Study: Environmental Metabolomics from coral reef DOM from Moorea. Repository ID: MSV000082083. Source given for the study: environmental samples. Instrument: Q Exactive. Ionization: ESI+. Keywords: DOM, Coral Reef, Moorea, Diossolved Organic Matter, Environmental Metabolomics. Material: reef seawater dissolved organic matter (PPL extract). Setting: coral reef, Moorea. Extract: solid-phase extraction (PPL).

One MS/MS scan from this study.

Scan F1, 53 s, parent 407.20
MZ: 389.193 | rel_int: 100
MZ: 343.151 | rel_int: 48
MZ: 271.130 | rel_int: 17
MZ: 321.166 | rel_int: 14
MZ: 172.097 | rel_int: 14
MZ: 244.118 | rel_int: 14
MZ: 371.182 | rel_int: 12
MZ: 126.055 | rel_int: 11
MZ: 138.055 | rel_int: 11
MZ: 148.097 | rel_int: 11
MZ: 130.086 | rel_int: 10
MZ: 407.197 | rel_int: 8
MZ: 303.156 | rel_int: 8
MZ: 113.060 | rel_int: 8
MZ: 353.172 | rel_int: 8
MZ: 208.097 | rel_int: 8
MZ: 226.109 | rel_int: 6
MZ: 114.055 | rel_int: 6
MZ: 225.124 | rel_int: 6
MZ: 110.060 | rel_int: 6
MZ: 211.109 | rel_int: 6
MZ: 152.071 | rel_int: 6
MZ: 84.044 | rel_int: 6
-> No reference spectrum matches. No confident formula. Fragments with one fitting formula: 172.097 C8H14NO3+, 152.071 C8H10NO2+, 148.097 C6H14NO3+, 138.055 C7H8NO2+, 130.086 C6H12NO2+, 126.055 C6H8NO2+, 114.055 C5H8NO2+, 113.060 C6H9O2+, 110.060 C6H8NO+, 84.044 C4H6NO+.
